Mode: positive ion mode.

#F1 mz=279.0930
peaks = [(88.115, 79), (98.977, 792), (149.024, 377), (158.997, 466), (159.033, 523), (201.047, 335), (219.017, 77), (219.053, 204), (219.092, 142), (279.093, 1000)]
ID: Ion formula C18H16OP+; adduct and structure open. Some main peaks are unassigned, so the spectrum may be mixed. Elutes at 165 s.

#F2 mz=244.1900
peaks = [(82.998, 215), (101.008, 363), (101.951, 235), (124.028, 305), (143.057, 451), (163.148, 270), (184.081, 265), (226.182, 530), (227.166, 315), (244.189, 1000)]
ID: Ion formula C13H26NO3+; adduct and structure open. Elutes at 181 s.

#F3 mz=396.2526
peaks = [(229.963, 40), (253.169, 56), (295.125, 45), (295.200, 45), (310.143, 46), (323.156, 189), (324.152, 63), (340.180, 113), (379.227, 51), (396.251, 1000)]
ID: Ion formula probably C25H34NO3+. This scan alone may not settle the call. Elutes at 162 s.

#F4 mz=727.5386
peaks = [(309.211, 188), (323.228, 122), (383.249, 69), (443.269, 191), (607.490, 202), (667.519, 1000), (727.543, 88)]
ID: Precursor loses C2H4O2 to 667.519. Formula candidates: C38H81O8P2+, score 0.17. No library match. Elutes at 189 s.

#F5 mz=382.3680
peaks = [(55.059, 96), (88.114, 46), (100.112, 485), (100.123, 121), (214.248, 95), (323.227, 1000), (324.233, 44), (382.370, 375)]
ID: Ion formula probably C24H48NO2+. Elutes at 184 s.

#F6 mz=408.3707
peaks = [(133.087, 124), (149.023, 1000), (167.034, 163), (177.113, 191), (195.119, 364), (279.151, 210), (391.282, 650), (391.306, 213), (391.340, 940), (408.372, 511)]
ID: Ion formula C22H50NO5+; adduct and structure open. Elutes at 162 s.

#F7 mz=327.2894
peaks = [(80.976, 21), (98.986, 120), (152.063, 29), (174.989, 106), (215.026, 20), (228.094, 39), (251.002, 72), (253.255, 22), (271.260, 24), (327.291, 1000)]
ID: Ion formula probably C20H39O3+. This scan alone may not settle the call. Elutes at 186 s.

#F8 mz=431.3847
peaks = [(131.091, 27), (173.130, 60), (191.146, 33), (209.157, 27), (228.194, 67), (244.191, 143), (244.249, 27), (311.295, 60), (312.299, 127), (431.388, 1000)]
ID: Formula: undetermined. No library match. Elutes at 182 s.

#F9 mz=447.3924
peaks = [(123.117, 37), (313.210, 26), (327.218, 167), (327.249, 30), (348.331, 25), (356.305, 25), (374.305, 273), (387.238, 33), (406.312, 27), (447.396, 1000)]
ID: Ion formula probably C28H51N2O2+. Confidence 0.62. Elutes at 186 s.
Peaks: 123.117: C9H15+ | 374.305: C24H40NO2+ | 447.396: precursor

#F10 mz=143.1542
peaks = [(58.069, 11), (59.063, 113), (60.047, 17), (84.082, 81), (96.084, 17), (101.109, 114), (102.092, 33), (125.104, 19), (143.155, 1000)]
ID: Ion formula probably C8H19N2+. This scan alone may not settle the call. Elutes at 183 s.

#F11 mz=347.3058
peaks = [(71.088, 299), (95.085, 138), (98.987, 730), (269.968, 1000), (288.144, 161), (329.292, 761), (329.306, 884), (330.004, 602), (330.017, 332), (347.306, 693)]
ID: Ion formula probably C20H44O2P+. This scan alone may not settle the call. Elutes at 191 s.

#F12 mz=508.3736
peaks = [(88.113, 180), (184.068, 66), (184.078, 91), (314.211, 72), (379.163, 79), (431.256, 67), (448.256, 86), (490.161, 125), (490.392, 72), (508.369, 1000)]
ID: Low-mass fragments fit 88.113 C5H14N+. Formula: undetermined. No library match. Elutes at 184 s.

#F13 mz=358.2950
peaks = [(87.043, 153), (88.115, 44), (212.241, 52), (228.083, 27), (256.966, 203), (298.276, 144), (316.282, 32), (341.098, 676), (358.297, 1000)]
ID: Ion formula probably C20H40NO4+. Elutes at 170 s.

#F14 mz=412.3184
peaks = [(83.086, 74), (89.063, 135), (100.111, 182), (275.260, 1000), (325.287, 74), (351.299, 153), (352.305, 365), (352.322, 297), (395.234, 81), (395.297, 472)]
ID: Low-mass fragments fit 100.111 C6H14N+, 83.086 C6H11+. Formula: undetermined. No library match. Elutes at 184 s.

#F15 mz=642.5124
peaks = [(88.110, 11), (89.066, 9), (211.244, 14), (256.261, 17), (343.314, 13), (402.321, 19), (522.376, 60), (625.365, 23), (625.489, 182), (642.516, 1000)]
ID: Tentatively CCCCCCCCCCCCCCCOCCOCCOCCOCCOCCOCCOCCOCCOCCO or a related isomer (C33H68O10, [M+NH4]+). Class: Organooxygen compounds. This scan alone may not settle the call. Confidence 0.55. Elutes at 169 s.
Ranked candidates for C33H68O10 [M+NH4]+: CCCCCCCCCCCCCCCOCCOCCOCCOCCOCCOCCOCCOCCOCCO (0.55) | something else (0.45)
Peaks: 625.489: C33H69O10+ | 642.516: precursor

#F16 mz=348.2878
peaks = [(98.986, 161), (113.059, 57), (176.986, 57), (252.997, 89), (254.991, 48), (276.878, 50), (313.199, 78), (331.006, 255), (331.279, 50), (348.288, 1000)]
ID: Ion formula C20H39NNaO2+; adduct and structure open. Another ion of the same compound would help confirm this. Elutes at 181 s.

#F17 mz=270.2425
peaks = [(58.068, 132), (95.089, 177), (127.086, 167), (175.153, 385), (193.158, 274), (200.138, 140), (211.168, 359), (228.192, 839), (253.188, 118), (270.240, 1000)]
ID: Formula: undetermined. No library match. Elutes at 183 s.

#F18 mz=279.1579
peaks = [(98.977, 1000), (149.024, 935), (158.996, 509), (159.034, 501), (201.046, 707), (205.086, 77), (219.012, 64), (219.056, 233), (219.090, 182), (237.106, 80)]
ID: Probably not a sample metabolite as such: calcium adduct ion, CaC10H27N2O4+. Confidence 0.73. Elutes at 188 s.

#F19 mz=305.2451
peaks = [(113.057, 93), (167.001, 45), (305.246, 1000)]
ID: A weak lead: FA 18:1, C18H34O2, [M+Na]+. Another ion of the same compound would help confirm this. Confidence 0.51. Elutes at 185 s.
Peaks: 113.057: C4H10NaO2+ | 305.246: precursor

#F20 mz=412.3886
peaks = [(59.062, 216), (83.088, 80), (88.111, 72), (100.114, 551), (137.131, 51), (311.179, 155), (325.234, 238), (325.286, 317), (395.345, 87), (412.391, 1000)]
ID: Low-mass fragments fit 59.062 C2H7N2+. Formula: undetermined. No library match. Elutes at 163 s.

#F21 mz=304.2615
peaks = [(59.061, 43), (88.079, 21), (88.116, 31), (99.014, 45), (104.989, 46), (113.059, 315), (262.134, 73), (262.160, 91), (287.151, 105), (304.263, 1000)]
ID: Ion formula C18H35NNaO+; adduct and structure open. Another ion of the same compound would help confirm this. Elutes at 162 s.

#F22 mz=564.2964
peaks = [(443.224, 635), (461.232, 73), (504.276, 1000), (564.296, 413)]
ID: Precursor loses C2H4O2 to 504.276. Formula candidates: C28H47NNaO7S+, score 0.08. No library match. Elutes at 171 s.

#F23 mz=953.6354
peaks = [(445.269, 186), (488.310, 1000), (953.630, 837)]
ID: Likely the lipid LPE O-18:1 (C23H48NO6P, [2M+Na]+). Another ion of the same compound would help confirm this. Confidence 0.72. Elutes at 174 s.

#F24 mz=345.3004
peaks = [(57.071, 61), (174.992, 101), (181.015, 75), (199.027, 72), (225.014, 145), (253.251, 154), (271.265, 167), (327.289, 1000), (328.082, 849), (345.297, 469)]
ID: Ion formula C20H41O4+; adduct and structure open. This scan alone may not settle the call. Elutes at 183 s.

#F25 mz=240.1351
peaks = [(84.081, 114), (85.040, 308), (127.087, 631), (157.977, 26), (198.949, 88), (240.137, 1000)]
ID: Low-mass fragments fit 127.087 C6H11N2O+, 85.040 C3H5N2O+, 84.081 C5H10N+. Commonly read as 84.081 (lysine or pipecolate immonium), though other structures fit. Formula: undetermined. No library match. Elutes at 169 s.

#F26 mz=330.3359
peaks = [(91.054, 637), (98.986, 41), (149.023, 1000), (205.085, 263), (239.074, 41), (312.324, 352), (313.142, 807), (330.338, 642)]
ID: Ion formula probably C20H44NO2+. Some main peaks are unassigned, so the spectrum may be mixed. Elutes at 165 s.

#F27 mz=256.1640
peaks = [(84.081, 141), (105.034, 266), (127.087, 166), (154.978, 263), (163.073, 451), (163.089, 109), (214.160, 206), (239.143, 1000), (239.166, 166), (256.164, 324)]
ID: Ion formula probably C12H22N3O3+. This scan alone may not settle the call. Elutes at 164 s.

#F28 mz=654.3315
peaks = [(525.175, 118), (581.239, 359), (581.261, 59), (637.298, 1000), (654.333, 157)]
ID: Ion formula probably C33H54NO8P2+. This scan alone may not settle the call. Elutes at 163 s.

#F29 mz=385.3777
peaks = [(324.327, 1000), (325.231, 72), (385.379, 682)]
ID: Ion formula probably C23H49N2O2+. Confidence 0.69. Elutes at 188 s.
Peaks: 324.327: C21H42NO+ | 385.379: precursor

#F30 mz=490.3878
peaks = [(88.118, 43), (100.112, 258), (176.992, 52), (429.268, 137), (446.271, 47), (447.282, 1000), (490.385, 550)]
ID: Ion formula probably C30H52NO4+. This scan alone may not settle the call. Elutes at 170 s.

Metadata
Sample metadata: run type: pooled QC
Title: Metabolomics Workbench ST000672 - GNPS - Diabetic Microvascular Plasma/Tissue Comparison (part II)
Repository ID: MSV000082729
